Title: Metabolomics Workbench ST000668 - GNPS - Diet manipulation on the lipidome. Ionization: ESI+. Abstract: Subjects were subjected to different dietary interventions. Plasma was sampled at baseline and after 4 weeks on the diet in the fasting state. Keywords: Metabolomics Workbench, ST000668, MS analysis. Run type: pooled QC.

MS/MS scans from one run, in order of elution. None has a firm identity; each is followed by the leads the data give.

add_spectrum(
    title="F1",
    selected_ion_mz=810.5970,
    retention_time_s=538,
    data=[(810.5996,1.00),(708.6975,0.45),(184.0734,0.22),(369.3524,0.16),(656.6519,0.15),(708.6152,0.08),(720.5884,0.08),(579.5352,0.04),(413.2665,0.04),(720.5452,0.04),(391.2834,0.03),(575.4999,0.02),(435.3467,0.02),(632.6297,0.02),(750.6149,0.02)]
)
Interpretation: Main product ions: 579.5352 C37H71O4+, 391.2834 C24H39O4+, 369.3524 C27H45+, 184.0734 C5H15NO4P+. Best ion formula, uncertain: C46H85NO8P+.

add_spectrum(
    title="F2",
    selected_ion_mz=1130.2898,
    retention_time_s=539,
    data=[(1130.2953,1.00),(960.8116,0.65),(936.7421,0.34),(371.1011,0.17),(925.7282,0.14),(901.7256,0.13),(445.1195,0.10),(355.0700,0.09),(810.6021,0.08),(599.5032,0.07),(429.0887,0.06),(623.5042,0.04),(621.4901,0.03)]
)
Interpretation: Reads as siloxane background ion. This scan alone may not settle the call.

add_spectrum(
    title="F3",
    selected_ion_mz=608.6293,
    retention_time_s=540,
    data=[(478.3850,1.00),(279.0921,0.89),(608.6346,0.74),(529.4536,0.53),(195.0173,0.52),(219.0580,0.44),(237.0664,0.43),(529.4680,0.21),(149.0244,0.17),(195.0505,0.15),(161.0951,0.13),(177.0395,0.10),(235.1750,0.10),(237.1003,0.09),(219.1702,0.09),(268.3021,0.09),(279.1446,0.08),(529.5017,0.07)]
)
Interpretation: Best ion formula, uncertain: C40H82NO2+. This scan alone may not settle the call. Much of the strong signal is not assigned to this ion.

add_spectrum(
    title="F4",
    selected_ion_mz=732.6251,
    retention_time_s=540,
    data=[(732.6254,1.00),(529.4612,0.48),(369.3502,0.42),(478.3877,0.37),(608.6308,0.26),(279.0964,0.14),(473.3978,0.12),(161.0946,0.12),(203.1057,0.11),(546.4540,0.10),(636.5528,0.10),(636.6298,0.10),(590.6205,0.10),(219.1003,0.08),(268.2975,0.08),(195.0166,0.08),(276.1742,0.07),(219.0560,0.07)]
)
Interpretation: Unassigned.

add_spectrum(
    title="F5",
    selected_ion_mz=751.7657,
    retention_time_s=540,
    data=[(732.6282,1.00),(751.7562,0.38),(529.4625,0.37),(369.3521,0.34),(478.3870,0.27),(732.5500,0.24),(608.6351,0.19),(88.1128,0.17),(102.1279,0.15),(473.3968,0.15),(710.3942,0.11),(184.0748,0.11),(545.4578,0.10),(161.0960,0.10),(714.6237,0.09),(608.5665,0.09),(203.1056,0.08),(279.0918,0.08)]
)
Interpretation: By mass alone: 102.1279 C6H16N+, 88.1128 C5H14N+.

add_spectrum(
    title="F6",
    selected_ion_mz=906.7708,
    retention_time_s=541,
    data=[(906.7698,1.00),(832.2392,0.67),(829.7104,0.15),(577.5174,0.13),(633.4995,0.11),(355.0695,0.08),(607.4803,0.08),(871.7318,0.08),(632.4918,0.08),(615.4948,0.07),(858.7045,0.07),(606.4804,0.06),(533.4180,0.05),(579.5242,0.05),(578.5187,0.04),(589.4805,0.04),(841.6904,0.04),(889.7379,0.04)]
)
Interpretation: Neutral losses: H2O + NH3 to 871.7318. Best ion formula, uncertain: C55H104NO8+. This scan alone may not settle the call.

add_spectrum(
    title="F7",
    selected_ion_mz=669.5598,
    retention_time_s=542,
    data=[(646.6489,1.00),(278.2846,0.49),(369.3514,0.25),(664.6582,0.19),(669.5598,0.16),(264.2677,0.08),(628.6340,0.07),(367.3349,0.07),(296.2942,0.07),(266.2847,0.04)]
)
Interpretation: Best ion formula, uncertain: C47H73O2+. This scan alone may not settle the call. Much of the strong signal is not assigned to this ion.

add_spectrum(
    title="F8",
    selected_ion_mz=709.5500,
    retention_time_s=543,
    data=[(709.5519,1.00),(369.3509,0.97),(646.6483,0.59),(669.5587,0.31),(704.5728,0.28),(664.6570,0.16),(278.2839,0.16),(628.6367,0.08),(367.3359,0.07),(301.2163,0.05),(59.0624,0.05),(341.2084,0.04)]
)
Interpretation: Likely the lipid CE 20:5;O (C47H74O3, [M+Na]+). Another ion of the same compound would help confirm this.

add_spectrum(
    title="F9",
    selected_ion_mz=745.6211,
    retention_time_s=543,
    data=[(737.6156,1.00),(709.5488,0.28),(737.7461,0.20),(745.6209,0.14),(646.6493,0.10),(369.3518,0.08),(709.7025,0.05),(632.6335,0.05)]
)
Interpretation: Best ion formula, uncertain: C42H86N2O6P+. Much of the strong signal is not assigned to this ion.

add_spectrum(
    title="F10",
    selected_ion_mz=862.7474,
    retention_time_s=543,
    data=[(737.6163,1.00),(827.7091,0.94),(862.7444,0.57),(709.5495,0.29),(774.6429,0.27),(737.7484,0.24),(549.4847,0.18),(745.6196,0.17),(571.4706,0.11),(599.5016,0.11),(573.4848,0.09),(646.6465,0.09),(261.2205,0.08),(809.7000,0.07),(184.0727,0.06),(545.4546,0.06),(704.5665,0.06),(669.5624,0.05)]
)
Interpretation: Neutral losses: H2O + NH3 to 827.7091. The ion is C53H100NO7+. This scan alone may not settle the call.

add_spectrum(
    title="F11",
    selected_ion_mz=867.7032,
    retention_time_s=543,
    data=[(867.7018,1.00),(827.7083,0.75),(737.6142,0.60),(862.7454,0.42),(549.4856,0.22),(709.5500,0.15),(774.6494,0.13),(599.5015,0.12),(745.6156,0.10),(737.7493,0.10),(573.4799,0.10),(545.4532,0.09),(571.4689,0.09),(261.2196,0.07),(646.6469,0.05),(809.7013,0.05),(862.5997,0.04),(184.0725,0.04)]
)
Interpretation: Best ion formula, uncertain: C53H96NaO7+. Another ion of the same compound would help confirm this.

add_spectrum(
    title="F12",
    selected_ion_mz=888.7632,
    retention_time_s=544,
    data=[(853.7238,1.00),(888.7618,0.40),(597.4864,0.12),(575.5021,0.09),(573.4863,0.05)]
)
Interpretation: Neutral losses: H2O + NH3 to 853.7238. Main product ions: 853.7238 C55H97O6+, 575.5021 C37H67O4+, 573.4863 C37H65O4+. C55H102NO7+; most likely C55H98O7 as [M+NH4]+. No structure assigned. Likely class: Glycerolipids.

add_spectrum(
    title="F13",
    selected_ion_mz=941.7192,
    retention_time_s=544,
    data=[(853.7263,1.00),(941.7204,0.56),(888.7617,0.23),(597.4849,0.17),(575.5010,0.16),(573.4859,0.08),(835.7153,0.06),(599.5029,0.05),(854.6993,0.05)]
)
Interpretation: Best ion formula, uncertain: C59H98NaO7+.

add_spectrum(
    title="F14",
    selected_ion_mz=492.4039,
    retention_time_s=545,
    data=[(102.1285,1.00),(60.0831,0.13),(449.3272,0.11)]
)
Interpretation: Best ion formula, uncertain: C30H54NO4+. This scan alone may not settle the call.

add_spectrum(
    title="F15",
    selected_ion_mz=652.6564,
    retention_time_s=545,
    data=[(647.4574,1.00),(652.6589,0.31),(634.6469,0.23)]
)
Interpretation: Neutral losses: H2O to 634.6469. Best ion formula, uncertain: C42H86NO3+. Much of the strong signal is not assigned to this ion.

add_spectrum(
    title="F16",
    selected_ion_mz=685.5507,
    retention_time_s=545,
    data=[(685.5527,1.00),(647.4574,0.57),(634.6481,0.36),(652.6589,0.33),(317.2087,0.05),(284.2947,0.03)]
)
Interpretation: Best ion formula, uncertain: C45H74NaO3+. This scan alone may not settle the call. Much of the strong signal is not assigned to this ion.

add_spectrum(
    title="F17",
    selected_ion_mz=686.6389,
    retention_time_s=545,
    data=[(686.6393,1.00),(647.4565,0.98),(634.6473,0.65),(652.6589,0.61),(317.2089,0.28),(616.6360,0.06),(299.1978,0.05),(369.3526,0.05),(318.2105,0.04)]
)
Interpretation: Best ion formula, uncertain: C43H85NNaO3+. Another ion of the same compound would help confirm this.

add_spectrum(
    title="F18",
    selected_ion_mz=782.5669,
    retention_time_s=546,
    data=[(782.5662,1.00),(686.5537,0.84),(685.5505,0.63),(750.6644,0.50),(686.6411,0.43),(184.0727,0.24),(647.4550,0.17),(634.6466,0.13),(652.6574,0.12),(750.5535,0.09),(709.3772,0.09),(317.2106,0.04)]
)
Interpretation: Best ion formula, uncertain: C44H81NO8P+.

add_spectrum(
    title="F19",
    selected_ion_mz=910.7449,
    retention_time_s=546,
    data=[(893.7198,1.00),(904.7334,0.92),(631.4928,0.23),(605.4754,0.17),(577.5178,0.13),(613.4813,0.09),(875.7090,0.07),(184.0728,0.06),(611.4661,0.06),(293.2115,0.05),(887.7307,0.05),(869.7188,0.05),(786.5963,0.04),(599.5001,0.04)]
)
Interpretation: Neutral losses: NH3 to 893.7198. C57H100NO7+; most likely C57H96O7 as [M+NH4]+. No structure assigned. This scan alone may not settle the call.

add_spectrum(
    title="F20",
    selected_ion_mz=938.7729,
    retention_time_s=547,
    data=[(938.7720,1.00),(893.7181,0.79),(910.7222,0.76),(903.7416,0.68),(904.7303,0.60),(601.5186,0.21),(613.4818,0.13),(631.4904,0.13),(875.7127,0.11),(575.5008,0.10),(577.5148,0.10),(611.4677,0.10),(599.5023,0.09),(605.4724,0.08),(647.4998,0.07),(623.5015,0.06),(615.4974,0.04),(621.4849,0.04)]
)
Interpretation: Neutral losses: C2H7N to 893.7181. Best ion formula, uncertain: C59H102NO7+. The selected precursor is its M+2 isotope peak.

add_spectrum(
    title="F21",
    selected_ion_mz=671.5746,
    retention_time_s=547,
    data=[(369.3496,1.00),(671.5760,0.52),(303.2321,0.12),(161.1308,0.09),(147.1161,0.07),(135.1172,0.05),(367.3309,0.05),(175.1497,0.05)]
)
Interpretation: A weak lead: CE 20:5, C47H74O2, [M+H]+.

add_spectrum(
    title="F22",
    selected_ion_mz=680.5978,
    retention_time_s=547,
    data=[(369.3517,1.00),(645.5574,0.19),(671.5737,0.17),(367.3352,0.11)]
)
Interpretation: Neutral losses: H2O + NH3 to 645.5574. C45H78NO3+; most likely C45H74O3 as [M+NH4]+. No structure assigned.

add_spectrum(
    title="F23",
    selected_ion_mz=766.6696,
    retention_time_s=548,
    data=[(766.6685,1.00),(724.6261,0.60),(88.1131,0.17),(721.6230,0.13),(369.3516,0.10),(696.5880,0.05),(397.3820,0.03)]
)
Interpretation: Neutral losses: C3H6 to 724.6261. By mass alone: 88.1131 C5H14N+.

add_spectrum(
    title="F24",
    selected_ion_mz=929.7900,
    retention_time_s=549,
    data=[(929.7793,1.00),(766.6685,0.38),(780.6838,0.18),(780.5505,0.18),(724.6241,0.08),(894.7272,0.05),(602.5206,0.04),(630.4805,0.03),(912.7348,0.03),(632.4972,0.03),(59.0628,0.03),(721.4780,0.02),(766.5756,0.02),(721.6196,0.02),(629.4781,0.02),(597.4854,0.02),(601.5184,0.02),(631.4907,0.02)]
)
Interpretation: Best ion formula, uncertain: C57H105N2O7+. Another ion of the same compound would help confirm this.

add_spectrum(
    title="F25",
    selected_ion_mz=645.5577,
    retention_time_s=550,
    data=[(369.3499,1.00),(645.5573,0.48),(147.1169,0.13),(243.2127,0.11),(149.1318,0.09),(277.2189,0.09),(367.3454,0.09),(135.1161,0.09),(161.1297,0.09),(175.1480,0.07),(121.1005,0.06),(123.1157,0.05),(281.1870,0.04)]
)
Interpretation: A weak lead: CE 18:4, C45H72O2, [M+H]+.
